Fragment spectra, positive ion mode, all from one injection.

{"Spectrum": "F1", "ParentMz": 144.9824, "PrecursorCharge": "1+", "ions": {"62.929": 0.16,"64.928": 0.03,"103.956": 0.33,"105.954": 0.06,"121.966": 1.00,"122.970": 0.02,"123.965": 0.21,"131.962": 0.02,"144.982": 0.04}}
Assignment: Reads as inorganic or metal-containing ion. Retention time: 437 s.

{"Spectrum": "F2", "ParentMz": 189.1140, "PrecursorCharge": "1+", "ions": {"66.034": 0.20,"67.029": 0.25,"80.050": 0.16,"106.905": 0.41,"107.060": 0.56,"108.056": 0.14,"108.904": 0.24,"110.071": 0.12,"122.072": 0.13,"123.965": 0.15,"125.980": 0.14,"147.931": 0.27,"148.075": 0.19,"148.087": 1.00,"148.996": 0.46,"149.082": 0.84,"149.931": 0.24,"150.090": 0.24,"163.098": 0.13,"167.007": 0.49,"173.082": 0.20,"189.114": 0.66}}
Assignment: Tentative composition C10H13N4+. Retention time: 419 s.
Fragment ions: 66.034 = C4H4N+; 67.029 = C3H3N2+; 80.050 = C5H6N+; 107.060 = C6H7N2+ (loss of C4H6N2); 108.056 = C5H6N3+ (loss of C5H7N); 110.071 = C5H8N3+ (loss of C5H5N); 122.072 = C6H8N3+ (loss of C4H5N); 148.075 = C7H8N4+•; 148.087 = C8H10N3+ (loss of C2H3N); 149.082 = C7H9N4+ (loss of C3H4); 150.090 = C7H10N4+•; 163.098 = C8H11N4+ (loss of C2H2); 173.082 = C9H9N4+ (loss of CH4); 189.114 = C10H13N4+ precursor

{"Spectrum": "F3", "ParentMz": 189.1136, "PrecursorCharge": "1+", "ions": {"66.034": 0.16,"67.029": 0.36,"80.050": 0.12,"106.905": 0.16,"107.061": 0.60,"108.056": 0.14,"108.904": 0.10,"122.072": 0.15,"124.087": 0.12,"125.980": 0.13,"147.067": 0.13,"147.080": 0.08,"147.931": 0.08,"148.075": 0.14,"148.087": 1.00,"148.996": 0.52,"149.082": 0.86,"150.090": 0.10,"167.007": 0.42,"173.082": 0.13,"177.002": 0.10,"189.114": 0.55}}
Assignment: Composition C10H13N4+; not identified further. A better scan would help confirm this. Retention time: 434 s.
Fragment ions: 66.034 = C4H4N+; 67.029 = C3H3N2+; 80.050 = C5H6N+; 107.061 = C6H7N2+ (loss of C4H6N2); 108.056 = C5H6N3+ (loss of C5H7N); 122.072 = C6H8N3+ (loss of C4H5N); 124.087 = C6H10N3+ (loss of C4H3N); 147.067 = C7H7N4+ (loss of C3H6); 148.075 = C7H8N4+•; 148.087 = C8H10N3+ (loss of C2H3N); 149.082 = C7H9N4+ (loss of C3H4); 150.090 = C7H10N4+•; 173.082 = C9H9N4+ (loss of CH4); 189.114 = C10H13N4+ precursor

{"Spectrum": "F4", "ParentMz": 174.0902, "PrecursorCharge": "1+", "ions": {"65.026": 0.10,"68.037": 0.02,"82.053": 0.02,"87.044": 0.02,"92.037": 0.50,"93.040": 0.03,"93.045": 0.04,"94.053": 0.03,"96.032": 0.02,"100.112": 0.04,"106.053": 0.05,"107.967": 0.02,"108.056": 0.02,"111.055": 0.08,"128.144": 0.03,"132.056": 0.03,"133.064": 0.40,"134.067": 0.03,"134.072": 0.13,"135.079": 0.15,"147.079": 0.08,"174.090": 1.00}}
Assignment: Mass differences fit HCN to 147.079. Small ions: 134.072 C7H8N3+, 100.112 C6H14N+. Retention time: 421 s.

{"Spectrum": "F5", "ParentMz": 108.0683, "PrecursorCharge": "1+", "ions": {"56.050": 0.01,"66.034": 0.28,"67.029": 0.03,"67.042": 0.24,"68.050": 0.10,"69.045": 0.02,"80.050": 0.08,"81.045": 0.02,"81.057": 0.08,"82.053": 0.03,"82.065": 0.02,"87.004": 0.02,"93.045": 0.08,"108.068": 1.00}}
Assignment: Mass differences fit HCN to 81.057. Small ions: 93.045 C5H5N2+, 81.045 C4H5N2+, 80.050 C5H6N+, 69.045 C3H5N2+, 68.050 C4H6N+, 67.029 C3H3N2+, 66.034 C4H4N+. Retention time: 422 s.

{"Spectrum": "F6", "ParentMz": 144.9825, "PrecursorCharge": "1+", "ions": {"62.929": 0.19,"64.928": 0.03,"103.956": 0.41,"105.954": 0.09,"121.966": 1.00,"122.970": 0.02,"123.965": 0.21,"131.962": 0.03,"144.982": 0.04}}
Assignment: Reads as inorganic or metal-containing ion. Retention time: 426 s.

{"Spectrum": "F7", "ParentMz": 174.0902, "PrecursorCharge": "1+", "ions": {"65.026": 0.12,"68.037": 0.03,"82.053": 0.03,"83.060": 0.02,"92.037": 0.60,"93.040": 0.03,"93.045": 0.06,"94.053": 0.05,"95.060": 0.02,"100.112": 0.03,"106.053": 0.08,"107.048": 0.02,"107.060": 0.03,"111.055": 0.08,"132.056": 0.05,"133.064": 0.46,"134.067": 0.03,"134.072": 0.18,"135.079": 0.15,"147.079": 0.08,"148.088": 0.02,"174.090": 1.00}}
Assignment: Mass differences fit HCN to 147.079. Small ions: 134.072 C7H8N3+, 132.056 C7H6N3+. Retention time: 432 s.

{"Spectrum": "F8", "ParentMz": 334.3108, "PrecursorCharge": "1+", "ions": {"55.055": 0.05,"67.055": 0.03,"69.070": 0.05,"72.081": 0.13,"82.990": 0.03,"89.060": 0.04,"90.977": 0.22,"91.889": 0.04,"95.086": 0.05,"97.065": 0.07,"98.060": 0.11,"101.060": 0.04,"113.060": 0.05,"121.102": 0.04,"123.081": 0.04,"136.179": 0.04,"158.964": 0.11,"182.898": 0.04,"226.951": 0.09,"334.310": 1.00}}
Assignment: Tentative composition C22H40NO+. Retention time: 439 s.

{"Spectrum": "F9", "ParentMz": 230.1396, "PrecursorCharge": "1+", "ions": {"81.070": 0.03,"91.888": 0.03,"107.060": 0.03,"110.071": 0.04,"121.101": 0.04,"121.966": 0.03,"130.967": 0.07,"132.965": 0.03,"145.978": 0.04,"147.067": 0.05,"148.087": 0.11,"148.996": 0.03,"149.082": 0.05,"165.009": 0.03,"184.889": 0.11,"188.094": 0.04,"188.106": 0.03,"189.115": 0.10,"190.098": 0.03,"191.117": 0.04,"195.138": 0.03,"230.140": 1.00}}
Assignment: Tentative composition C12H16N5+. A better scan would help confirm this. Retention time: 428 s.
Fragment ions: 81.070 = C6H9+; 107.060 = C6H7N2+; 110.071 = C5H8N3+; 121.101 = C9H13+; 147.067 = C7H7N4+ (loss of C5H9N); 148.087 = C8H10N3+ (loss of C4H6N2); 149.082 = C7H9N4+ (loss of C5H7N); 188.094 = C9H10N5+ (loss of C3H6); 188.106 = C10H12N4+•; 189.115 = C10H13N4+ (loss of C2H3N); 191.117 = C9H13N5+•; 230.140 = C12H16N5+ precursor

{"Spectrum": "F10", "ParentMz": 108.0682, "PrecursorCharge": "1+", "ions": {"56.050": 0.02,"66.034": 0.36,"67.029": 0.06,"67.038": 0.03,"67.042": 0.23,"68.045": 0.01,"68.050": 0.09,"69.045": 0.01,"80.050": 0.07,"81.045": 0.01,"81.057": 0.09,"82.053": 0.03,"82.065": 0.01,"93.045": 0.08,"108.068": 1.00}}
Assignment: Mass differences fit HCN to 81.057. Small ions: 93.045 C5H5N2+, 80.050 C5H6N+, 68.050 C4H6N+, 67.029 C3H3N2+, 66.034 C4H4N+. Retention time: 447 s.

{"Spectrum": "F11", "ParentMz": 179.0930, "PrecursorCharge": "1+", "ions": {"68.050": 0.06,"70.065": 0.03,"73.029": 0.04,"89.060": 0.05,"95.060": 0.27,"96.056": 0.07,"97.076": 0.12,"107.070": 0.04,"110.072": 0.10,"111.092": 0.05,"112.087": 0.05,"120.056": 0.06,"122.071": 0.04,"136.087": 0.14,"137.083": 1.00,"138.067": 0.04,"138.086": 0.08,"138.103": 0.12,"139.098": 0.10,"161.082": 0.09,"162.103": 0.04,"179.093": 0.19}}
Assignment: Likely formula C8H10N4O ([M+H]+, ion C8H11N4O+). Retention time: 426 s.
Fragment ions: 68.050 = C4H6N+; 95.060 = C5H7N2+ (loss of C3H4N2O); 96.056 = C4H6N3+ (loss of C4H5NO); 97.076 = C5H9N2+ (loss of C3H2N2O); 110.072 = C5H8N3+ (loss of C3H3NO); 111.092 = C6H11N2+ (loss of C2N2O); 112.087 = C5H10N3+ (loss of C3HNO); 120.056 = C6H6N3+ (loss of C2H5NO); 122.071 = C6H8N3+ (loss of C2H3NO); 136.087 = C7H10N3+ (loss of HNCO); 137.083 = C6H9N4+ (loss of C2H2O); 138.067 = C6H8N3O+ (loss of C2H3N); 161.082 = C8H9N4+ (loss of H2O); 179.093 = C8H11N4O+ precursor

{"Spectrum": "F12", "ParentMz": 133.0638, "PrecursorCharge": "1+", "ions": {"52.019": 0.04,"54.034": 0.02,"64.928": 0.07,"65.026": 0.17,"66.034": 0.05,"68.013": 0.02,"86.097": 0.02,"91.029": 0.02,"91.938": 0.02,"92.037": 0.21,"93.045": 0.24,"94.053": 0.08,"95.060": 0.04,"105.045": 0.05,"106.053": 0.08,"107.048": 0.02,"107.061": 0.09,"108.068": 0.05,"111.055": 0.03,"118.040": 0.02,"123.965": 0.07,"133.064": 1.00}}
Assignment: Mass differences fit HCN to 106.053. Small ions: 118.040 C6H4N3+, 105.045 C6H5N2+, 93.045 C5H5N2+, 91.029 C5H3N2+, 86.097 C5H12N+, 66.034 C4H4N+. Retention time: 441 s.

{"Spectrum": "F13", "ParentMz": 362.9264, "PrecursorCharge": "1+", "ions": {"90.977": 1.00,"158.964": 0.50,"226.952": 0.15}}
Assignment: Likely salt cluster ion: C5H5O10Na6+. Retention time: 417 s.

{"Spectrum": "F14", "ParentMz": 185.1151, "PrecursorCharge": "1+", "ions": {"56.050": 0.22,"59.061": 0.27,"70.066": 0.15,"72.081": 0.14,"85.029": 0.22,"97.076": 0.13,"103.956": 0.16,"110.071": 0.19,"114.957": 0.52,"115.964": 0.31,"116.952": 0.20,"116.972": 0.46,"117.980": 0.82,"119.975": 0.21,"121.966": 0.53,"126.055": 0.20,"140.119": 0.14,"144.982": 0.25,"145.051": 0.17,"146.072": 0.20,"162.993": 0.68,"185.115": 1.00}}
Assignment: Small ions: 140.119 C7H14N3+, 126.055 C6H8NO2+, 110.071 C5H8N3+. Retention time: 442 s.

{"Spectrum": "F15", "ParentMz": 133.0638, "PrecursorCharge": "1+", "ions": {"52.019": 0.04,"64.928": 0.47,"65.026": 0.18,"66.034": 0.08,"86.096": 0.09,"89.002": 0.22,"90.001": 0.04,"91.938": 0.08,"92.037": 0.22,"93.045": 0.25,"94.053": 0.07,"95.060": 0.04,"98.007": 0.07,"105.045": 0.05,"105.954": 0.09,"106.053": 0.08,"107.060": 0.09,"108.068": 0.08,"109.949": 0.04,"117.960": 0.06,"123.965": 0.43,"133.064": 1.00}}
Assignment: Mass differences fit HCN to 106.053. Small ions: 105.045 C6H5N2+, 93.045 C5H5N2+, 86.096 C5H12N+, 66.034 C4H4N+. Retention time: 420 s.

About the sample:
Organism: Homo sapiens
Acquired on: Q Exactive
Study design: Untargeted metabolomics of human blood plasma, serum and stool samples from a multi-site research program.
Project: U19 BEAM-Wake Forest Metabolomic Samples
Tags: Serum, Plasma, Fecal
Accession: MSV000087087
